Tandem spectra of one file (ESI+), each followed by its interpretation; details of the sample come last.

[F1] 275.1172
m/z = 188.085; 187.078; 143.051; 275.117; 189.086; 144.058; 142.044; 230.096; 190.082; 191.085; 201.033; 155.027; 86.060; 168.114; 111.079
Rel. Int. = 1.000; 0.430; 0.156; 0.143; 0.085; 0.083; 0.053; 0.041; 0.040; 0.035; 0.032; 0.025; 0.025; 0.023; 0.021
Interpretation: Ranked ion formulas (unconfirmed): C10H19N4O3S+ 0.65. The first would be C10H18N4O3S as [M+H]+. If C10H19N4O3S+: fragment formulas: 230.096 C9H16N3O2S+, 188.085 C7H14N3OS+, 142.044 C5H8N3S+. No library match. tR 16 s.

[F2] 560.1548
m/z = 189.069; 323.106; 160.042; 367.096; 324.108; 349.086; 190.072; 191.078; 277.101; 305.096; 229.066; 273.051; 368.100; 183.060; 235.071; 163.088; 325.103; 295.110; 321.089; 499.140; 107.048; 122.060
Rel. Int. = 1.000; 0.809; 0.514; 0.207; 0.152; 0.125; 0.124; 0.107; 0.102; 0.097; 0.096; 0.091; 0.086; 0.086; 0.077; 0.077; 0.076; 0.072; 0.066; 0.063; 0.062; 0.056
assignment = C7H13N2O2S+; C15H19N2O4S+; C6H10NO2S+; C16H19N2O6S+; -; C16H17N2O5S+; -; C11H13NS+•; -; C15H17N2O3S+; -; C13H9N2O5+; -; C8H11N2OS+; C11H11N2O4+; C9H11N2O+; C14H17N2O7+; -; -; C21H27N2O10S+ loss of CH3NO2; -; C7H8NO+
Interpretation: C22H30N3O12S+; most likely C22H26N2O12S as [M+NH4]+. No structure assigned. tR 23 s.

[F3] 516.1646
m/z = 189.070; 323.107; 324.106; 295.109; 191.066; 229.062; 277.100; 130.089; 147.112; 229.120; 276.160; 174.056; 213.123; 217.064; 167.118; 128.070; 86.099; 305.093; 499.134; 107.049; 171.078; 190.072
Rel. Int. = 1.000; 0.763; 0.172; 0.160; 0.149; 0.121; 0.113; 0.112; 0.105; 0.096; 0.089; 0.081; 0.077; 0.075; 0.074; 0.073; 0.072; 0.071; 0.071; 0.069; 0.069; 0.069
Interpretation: Small ions: 167.118 C9H15N2O+, 107.049 C7H7O+. No formula scored well. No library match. tR 33 s.

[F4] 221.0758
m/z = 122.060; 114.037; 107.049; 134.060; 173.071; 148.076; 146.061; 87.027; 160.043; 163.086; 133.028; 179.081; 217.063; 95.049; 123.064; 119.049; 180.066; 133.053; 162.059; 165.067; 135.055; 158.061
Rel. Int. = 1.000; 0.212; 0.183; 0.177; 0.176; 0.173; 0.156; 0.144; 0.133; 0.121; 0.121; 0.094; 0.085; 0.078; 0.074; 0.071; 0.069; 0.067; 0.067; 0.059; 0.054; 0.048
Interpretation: Small ions: 134.060 C8H8NO+, 122.060 C7H8NO+, 107.049 C7H7O+, 95.049 C6H7O+. No formula scored well. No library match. tR 42 s.

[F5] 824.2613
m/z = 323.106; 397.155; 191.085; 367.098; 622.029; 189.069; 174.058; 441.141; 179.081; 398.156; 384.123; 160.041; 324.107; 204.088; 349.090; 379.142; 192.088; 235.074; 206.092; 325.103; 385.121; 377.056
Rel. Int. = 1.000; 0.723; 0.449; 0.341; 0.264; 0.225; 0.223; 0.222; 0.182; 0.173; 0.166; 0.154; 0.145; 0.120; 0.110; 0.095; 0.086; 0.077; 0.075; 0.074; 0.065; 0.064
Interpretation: Best ion formula, uncertain: C37H46NO20+. tR 44 s.

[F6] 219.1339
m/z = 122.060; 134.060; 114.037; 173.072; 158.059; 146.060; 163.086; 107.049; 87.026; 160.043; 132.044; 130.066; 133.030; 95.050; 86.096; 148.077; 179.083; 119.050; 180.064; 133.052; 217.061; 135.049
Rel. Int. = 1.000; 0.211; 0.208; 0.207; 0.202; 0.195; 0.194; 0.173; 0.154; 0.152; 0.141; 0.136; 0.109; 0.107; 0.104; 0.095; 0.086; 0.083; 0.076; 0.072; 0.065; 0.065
assignment = C7H8NO+ loss of C2H11NO3; C8H8NO+ loss of CH11NO3; -; -; -; -; -; C7H7O+; -; -; -; C9H8N+ loss of H11NO4; -; C6H7O+; C5H12N+; C9H10NO+ loss of H9NO3; -; C8H7O+; -; -; -; -
Interpretation: Best ion formula, uncertain: C9H19N2O4+. tR 46 s.

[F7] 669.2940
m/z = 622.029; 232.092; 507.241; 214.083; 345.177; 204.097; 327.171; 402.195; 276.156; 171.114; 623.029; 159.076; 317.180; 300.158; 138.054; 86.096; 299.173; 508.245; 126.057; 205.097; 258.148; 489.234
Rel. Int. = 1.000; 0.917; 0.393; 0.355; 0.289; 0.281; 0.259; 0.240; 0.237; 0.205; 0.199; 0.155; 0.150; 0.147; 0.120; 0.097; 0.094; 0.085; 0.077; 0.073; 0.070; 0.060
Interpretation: Precursor loses C6H10O5 to 507.241. Small ions: 86.096 C5H12N+. No formula scored well. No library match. tR 53 s.

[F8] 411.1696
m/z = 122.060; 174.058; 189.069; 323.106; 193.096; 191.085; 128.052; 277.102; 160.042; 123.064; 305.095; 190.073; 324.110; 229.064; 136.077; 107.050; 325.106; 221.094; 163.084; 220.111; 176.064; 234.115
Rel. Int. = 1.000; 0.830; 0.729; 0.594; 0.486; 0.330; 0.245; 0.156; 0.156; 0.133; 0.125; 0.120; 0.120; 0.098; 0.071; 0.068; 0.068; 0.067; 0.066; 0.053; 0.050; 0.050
assignment = C7H8NO+; C7H12NO2S+; C7H13N2O2S+; C15H19N2O4S+ loss of C3H8N2O; -; -; C6H10NS+; C14H17N2O2S+; C6H10NO2S+; -; C15H17N2O3S+; -; -; -; C8H10NO+; C7H7O+; -; -; -; C8H18N3O2S+; -; -
Interpretation: Best ion formula, uncertain: C18H27N4O5S+. tR 74 s.
Candidates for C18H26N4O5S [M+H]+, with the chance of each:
  CC(N)C(=O)NC(C(=O)NCC1NC(C(=O)O)C(C)(C)S1)c1ccc(O)cc1 (in silico): 11%
  other: 89%

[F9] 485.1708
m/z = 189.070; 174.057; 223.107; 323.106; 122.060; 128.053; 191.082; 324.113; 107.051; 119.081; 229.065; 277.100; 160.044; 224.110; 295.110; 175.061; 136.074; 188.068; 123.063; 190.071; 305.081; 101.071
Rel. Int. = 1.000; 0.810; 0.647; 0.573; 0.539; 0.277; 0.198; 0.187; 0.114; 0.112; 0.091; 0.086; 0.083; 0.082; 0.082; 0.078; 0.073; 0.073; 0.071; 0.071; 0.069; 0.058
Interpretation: Small ions: 122.060 C7H8NO+, 101.071 C4H9N2O+. No formula scored well. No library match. tR 86 s.

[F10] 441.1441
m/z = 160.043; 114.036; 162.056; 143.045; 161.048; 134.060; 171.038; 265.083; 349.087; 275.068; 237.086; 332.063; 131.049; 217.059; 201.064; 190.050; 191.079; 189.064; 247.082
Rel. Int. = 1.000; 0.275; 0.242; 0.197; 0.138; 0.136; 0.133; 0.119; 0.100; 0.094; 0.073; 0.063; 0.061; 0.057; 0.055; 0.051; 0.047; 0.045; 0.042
assignment = C6H10NO2S+; C5H8NS+; C9H8NO2+; C5H7N2O3+; -; C8H8NO+; -; C12H13N2O5+; -; C13H11N2O5+; -; -; C9H7O+; -; -; C10H8NO3+; C5H11N4O4+; -; C10H15O7+
Interpretation: Best ion formula, uncertain: C18H25N4O7S+. tR 106 s.
Candidates, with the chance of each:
  CC1(C)SC(C(NC(=O)C(N)c2ccc(O)cc2)C(=O)NCC(=O)O)NC1C(=O)O as [M+H]+ (in silico): 6%
  CC1(C)SC2C(NC(=O)C(NCC(=O)O)c3ccc(O)cc3)C(=O)N2C1C(=O)O as [M+NH4]+ (in silico): 5%
  CC1(C)SC2C(NC(=O)C(NC(=O)CO)c3ccc(O)cc3)C(=O)N2C1C(=O)O as [M+NH4]+ (in silico): 3%
  other: 86%

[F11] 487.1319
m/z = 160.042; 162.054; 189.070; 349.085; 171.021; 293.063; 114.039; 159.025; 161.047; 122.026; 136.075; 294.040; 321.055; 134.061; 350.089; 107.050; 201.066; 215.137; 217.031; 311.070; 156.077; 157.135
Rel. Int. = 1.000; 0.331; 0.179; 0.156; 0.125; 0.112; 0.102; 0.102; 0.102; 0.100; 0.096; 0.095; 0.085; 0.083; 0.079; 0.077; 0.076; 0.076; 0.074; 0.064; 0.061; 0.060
assignment = C6H10NO2S+; -; -; -; -; -; -; -; -; C3H8NO2S+; C8H10NO+; C8H12N3O7S+; -; C8H8NO+; C17H20NO3S2+; C7H7O+; -; -; -; C13H15N2O5S+; C6H10N3O2+; -
Interpretation: Best ion formula, uncertain: C19H27N4O7S2+. tR 131 s.

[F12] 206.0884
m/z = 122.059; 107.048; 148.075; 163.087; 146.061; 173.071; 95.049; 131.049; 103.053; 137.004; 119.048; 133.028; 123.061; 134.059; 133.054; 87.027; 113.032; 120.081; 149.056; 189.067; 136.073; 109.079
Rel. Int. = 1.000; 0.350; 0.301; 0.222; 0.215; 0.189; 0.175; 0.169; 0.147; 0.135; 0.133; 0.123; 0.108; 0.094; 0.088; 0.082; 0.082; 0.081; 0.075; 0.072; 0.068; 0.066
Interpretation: Small ions: 95.049 C6H7O+. No formula scored well. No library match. tR 139 s.

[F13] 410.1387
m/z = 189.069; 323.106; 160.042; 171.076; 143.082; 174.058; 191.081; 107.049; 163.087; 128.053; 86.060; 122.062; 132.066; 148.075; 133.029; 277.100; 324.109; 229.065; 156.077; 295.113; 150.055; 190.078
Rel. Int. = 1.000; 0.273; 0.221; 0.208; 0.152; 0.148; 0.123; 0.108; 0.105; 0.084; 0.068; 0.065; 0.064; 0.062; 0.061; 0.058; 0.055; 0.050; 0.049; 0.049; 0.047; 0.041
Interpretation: Ranked ion formulas (unconfirmed): C18H24N3O6S+ 0.53. The first would be C18H23N3O6S as [M+H]+. If C18H24N3O6S+: peaks explained: 323.106 C15H19N2O4S+, 295.113 C14H19N2O3S+, 277.100 C14H17N2O2S+, 191.081 C10H11N2O2+, 174.058 C7H12NO2S+, 171.076 C7H11N2O3+, 163.087 C9H11N2O+, 160.042 C6H10NO2S+, 156.077 C6H10N3O2+, 150.055 C8H8NO2+, 148.075 C9H10NO+, 143.082 C6H11N2O2+, 133.029 C8H5O2+, 132.066 C5H10NO3+, 128.053 C6H10NS+, 107.049 C7H7O+, 86.060 C4H8NO+. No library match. tR 148 s.

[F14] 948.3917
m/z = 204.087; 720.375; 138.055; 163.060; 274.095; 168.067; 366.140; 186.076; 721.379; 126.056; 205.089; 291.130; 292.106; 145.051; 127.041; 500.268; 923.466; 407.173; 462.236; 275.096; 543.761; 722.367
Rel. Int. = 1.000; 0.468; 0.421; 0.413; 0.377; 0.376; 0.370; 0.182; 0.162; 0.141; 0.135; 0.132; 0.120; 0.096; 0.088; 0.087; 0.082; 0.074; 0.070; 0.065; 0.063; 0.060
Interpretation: Small ions: 145.051 C7H5N4+, 138.055 C7H8NO2+. No formula scored well. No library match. tR 154 s.

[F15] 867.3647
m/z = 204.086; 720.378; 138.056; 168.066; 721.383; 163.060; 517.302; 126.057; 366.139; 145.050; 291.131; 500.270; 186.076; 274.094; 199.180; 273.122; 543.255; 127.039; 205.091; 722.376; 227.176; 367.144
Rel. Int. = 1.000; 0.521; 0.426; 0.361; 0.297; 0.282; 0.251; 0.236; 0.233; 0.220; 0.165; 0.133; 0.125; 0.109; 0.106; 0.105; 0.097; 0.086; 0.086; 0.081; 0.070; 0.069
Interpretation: Small ions: 168.066 C8H10NO3+, 138.056 C7H8NO2+, 127.039 C6H7O3+. No formula scored well. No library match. tR 155 s.

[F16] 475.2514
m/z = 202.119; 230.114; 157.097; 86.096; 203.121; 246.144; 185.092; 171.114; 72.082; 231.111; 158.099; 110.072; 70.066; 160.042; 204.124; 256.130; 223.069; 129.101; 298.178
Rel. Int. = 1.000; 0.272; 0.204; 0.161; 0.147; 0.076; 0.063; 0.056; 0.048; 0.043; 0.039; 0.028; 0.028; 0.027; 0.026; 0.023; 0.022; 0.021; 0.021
assignment = C8H16N3O3+; C9H16N3O4+; C7H13N2O2+; C5H12N+; -; C10H20N3O4+; C8H13N2O3+; -; -; -; -; -; -; -; -; -; -; -; -
Interpretation: Best ion formula, uncertain: C19H35N6O8+. tR 157 s.

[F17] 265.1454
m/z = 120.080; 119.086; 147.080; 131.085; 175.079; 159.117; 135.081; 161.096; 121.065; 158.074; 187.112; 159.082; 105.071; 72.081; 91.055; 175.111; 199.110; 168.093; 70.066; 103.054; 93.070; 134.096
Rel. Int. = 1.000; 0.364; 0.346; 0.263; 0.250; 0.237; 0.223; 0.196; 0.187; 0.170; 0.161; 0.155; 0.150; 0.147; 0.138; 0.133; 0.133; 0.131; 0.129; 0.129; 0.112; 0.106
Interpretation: Small ions: 159.117 C12H15+, 135.081 C9H11O+, 131.085 C10H11+, 121.065 C8H9O+, 120.080 C8H10N+, 119.086 C9H11+, 103.054 C8H7+, 93.070 C7H9+, 91.055 C7H7+, 72.081 C4H10N+. Ranked ion formulas (unconfirmed): C16H17N4+ 0.23. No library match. tR 160 s.

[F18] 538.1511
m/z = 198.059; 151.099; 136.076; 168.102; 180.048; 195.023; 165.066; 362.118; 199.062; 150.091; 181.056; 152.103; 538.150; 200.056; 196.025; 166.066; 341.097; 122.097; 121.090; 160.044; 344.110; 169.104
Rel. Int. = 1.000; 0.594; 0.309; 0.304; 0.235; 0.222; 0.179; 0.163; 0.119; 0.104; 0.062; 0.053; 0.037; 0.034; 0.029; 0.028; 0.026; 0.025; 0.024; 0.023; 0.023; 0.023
assignment = C9H12NO2S+; C9H13NO+•; C8H10NO+; C9H14NO2+; C9H10NOS+; -; C8H9N2O2+; C17H20N3O4S+; -; C9H12NO+; -; -; C23H28N3O10S+ (precursor); -; -; -; -; -; -; -; -; -
Interpretation: Best ion formula, uncertain: C23H28N3O10S+. tR 163 s.

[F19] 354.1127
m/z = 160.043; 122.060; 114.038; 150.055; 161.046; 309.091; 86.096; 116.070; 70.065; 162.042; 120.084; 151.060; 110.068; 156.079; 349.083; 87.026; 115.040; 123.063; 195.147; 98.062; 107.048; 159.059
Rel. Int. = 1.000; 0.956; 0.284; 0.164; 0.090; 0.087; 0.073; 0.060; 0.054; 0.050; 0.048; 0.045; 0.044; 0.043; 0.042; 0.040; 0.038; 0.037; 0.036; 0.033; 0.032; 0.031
assignment = C6H10NO2S+; C7H8NO+; C5H8NS+; C8H8NO2+; -; C14H17N2O4S+ loss of CH3NO; C5H12N+; C5H10NO2+; C4H8N+; -; C5H14NS+; -; -; -; -; -; -; -; -; -; -; -
Interpretation: Best ion formula, uncertain: C15H20N3O5S+. tR 169 s.

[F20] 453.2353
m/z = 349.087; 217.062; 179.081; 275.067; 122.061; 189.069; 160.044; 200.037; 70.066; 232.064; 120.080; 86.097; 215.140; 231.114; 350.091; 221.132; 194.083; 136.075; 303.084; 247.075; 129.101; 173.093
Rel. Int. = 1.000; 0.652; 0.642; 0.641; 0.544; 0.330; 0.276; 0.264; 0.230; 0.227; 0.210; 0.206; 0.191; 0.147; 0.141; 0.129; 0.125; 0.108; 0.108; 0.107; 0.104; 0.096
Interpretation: Small ions: 122.061 C7H8NO+. No formula scored well. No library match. tR 172 s.

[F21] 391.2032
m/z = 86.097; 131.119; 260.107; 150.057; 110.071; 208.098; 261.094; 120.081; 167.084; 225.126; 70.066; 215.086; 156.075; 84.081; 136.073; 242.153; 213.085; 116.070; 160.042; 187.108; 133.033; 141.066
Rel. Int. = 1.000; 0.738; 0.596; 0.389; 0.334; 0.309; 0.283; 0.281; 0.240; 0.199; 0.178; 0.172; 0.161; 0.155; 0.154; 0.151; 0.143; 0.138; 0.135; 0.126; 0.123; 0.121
assignment = C5H12N+; C6H15N2O+; C10H18N3O3S+; -; C5H8N3+; C11H14NO3+; -; C8H10N+; -; C14H15N3+•; -; C9H15N2O2S+; -; C5H10N+; -; C14H18N4+•; -; C5H10NO2+; -; C8H15N2O3+; C5H9O2S+; C6H9N2O2+
Interpretation: Tentatively Leu-Gln-Met, CSCCC(NC(=O)C(CCC(N)=O)NC(=O)C(N)CC(C)C)C(=O)O or a related isomer (C16H30N4O5S, [M+H]+). tR 173 s.
Candidates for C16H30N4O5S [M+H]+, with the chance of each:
  Leu-Gln-Met, CSCCC(NC(=O)C(CCC(N)=O)NC(=O)C(N)CC(C)C)C(=O)O: 17%
  Ile-Gln-Met, CCC(C)C(N)C(=O)NC(CCC(N)=O)C(=O)NC(CCSC)C(=O)O: 5%
  other: 78%

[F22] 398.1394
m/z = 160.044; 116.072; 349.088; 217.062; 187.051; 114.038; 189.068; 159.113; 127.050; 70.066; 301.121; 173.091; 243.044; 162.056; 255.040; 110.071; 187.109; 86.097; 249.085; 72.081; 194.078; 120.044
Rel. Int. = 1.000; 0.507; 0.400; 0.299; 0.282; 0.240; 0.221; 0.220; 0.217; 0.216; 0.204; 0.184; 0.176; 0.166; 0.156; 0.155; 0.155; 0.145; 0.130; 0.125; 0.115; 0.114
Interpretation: Small ions: 159.113 C7H15N2O2+, 127.050 C5H7N2O2+, 110.071 C5H8N3+, 86.097 C5H12N+, 72.081 C4H10N+. No formula scored well. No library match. tR 175 s.

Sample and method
Organism: Acinonyx jubatus
Mass spectrometer: maXis
Sample: material: feces; extract: 50% methanol; treatment: beef-only diet; method: C18 UHPLC, maXis Q-TOF, positive mode
Project: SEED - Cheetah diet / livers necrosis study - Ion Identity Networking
Tags: cheetah, liver, diet, food, fecal
Repository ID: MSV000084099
